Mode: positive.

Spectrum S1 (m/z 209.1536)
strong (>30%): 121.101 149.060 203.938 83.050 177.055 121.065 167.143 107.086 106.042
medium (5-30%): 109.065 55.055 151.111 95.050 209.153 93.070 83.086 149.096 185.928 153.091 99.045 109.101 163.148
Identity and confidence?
By mass alone: 167.143 C11H19O+, 163.148 C12H19+, 149.096 C10H13O+, 121.065 C8H9O+, 109.101 C8H13+, 109.065 C7H9O+, 107.086 C8H11+, 99.045 C5H7O2+, 95.050 C6H7O+, 93.070 C7H9+, 83.086 C6H11+, 83.050 C5H7O+. No confident formula. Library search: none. RT = 1.4 min

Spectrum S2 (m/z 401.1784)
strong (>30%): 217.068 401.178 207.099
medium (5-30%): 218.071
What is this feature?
No confident formula. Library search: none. RT = 1.4 min

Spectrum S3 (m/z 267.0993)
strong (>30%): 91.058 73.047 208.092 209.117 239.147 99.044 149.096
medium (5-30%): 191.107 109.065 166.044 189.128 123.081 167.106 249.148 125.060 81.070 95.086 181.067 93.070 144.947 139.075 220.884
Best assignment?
By mass alone: 149.096 C10H13O+, 125.060 C7H9O2+, 123.081 C8H11O+, 109.065 C7H9O+, 99.044 C5H7O2+, 95.086 C7H11+, 93.070 C7H9+, 81.070 C6H9+. No confident formula. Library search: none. RT = 1.6 min

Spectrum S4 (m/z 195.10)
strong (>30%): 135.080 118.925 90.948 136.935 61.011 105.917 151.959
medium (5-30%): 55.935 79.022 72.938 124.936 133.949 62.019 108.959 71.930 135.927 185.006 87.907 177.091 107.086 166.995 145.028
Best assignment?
By mass alone: 135.080 C9H11O+, 107.086 C8H11+. No confident formula. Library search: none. RT = 1.5 min

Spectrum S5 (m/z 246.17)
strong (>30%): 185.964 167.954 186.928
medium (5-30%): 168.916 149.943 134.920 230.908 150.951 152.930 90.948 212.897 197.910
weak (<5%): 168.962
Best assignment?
Reads as inorganic or metal-containing ion. Confidence 0.80. RT = 1.4 min

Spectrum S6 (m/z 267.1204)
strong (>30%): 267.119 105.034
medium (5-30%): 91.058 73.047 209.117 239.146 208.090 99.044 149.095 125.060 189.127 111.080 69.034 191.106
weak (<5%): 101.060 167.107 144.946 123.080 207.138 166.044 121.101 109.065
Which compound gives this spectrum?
By mass alone: 125.060 C7H9O2+, 111.080 C7H11O+, 109.065 C7H9O+, 101.060 C5H9O2+, 99.044 C5H7O2+, 69.034 C4H5O+. No confident formula. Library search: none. RT = 1.6 min

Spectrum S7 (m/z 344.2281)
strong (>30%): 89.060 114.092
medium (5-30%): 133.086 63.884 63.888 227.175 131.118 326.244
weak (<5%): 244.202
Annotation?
By mass alone: 131.118 C6H15N2O+, 114.092 C6H12NO+, 89.060 C4H9O2+. Possible markers: 89.060 (polyethylene glycol unit). No confident formula. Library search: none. RT = 1.4 min

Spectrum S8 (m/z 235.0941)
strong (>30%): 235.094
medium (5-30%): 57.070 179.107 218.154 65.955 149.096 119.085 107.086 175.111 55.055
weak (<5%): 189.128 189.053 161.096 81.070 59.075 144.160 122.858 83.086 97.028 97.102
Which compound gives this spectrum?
By mass alone: 149.096 C10H13O+, 119.085 C9H11+, 107.086 C8H11+, 97.102 C7H13+, 83.086 C6H11+, 81.070 C6H9+, 57.070 C4H9+. No confident formula. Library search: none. RT = 1.5 min

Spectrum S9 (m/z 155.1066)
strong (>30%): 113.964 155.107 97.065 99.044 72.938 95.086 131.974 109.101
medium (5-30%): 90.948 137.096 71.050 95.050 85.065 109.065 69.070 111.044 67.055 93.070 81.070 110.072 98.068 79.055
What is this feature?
By mass alone: 137.096 C9H13O+, 111.044 C6H7O2+, 110.072 C5H8N3+, 109.101 C8H13+, 109.065 C7H9O+, 99.044 C5H7O2+, 97.065 C6H9O+, 95.086 C7H11+, 95.050 C6H7O+, 93.070 C7H9+, 85.065 C5H9O+, 81.070 C6H9+, 79.055 C6H7+, 71.050 C4H7O+, 69.070 C5H9+. No confident formula. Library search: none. RT = 1.3 min

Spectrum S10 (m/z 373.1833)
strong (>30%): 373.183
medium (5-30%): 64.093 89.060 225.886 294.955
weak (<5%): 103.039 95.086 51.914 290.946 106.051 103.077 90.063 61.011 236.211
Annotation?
By mass alone: 106.051 C3H8NO3+, 103.039 C4H7O3+, 95.086 C7H11+, 89.060 C4H9O2+. Possible markers: 89.060 (polyethylene glycol unit). No confident formula. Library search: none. RT = 1.5 min

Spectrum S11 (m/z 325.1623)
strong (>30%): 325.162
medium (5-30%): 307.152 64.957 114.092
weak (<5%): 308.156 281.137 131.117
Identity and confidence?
By mass alone: 114.092 C6H12NO+. No confident formula. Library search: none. RT = 1.6 min

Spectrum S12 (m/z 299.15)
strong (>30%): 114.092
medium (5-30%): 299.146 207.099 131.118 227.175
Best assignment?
By mass alone: 131.118 C6H15N2O+, 114.092 C6H12NO+. No confident formula. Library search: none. RT = 1.5 min

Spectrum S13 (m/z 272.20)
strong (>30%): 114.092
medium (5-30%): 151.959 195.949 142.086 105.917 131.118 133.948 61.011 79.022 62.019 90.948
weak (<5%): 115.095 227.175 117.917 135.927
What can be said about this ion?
By mass alone: 114.092 C6H12NO+. No confident formula. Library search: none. RT = 1.3 min

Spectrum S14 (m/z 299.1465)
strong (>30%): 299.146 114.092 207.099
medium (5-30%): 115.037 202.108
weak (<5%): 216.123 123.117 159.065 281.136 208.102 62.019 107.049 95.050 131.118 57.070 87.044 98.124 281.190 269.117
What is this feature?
By mass alone: 159.065 C7H11O4+, 131.118 C6H15N2O+, 123.117 C9H15+, 114.092 C6H12NO+, 107.049 C7H7O+, 95.050 C6H7O+. No confident formula. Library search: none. RT = 1.6 min

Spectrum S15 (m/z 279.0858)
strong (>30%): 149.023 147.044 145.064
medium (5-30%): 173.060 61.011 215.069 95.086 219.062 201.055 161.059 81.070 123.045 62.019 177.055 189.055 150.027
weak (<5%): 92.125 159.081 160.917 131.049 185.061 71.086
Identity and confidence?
By mass alone: 149.023 C8H5O3+, 123.045 C7H7O2+, 95.086 C7H11+, 81.070 C6H9+. Possible markers: 149.023 (phthalate). No confident formula. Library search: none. RT = 1.3 min

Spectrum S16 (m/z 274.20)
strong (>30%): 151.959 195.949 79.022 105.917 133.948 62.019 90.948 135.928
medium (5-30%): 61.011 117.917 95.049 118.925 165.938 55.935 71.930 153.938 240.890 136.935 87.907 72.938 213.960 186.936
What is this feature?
Reads as inorganic or metal-containing ion. Confidence 0.80. RT = 1.5 min

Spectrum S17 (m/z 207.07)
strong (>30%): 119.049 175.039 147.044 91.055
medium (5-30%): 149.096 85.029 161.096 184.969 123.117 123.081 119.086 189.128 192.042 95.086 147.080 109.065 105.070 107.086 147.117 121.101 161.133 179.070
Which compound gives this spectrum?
By mass alone: 161.096 C11H13O+, 119.086 C9H11+, 105.070 C8H9+, 95.086 C7H11+, 91.055 C7H7+, 85.029 C4H5O2+. Possible markers: 91.055 (benzyl or tropylium). No confident formula. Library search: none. RT = 1.6 min

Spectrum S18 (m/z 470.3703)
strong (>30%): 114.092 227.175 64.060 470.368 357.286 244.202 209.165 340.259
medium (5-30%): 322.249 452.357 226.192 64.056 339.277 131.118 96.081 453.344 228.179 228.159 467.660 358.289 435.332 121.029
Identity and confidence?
By mass alone: 131.118 C6H15N2O+, 114.092 C6H12NO+, 96.081 C6H10N+. No confident formula. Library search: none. RT = 1.4 min

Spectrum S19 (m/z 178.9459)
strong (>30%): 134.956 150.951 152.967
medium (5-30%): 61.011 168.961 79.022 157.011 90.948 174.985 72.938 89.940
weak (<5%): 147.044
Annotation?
Reads as inorganic or metal-containing ion. Confidence 0.80. RT = 1.3 min

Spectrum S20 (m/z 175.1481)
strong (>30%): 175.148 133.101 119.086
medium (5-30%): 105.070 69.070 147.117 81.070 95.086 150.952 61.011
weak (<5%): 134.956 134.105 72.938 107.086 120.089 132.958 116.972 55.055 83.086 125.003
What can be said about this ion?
By mass alone: 119.086 C9H11+, 107.086 C8H11+, 105.070 C8H9+, 95.086 C7H11+, 81.070 C6H9+, 69.070 C5H9+. No confident formula. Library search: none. RT = 1.4 min

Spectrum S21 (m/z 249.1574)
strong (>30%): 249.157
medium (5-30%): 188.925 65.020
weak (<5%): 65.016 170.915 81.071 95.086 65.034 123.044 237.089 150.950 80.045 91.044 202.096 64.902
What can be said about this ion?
By mass alone: 95.086 C7H11+. No confident formula. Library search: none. RT = 1.3 min

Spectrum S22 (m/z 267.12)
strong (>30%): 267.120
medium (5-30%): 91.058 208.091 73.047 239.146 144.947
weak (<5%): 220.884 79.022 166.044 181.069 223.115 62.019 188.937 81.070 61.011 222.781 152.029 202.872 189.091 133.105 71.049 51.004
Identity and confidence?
By mass alone: 81.070 C6H9+, 71.049 C4H7O+. No confident formula. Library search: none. RT = 1.2 min

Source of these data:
Source: Euphorbiaceae
MS platform: Q-Exactive Plus
Preparation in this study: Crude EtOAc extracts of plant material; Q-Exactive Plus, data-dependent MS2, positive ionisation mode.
Method: Q-Exactive Plus, ddMS2, positive mode
Extract: ethyl acetate
Material: plant crude extract
Setting: New Caledonia
Title: New Caledonian Euphorbiaceae part1
Tags: euphorbiaceae, new-caledonia
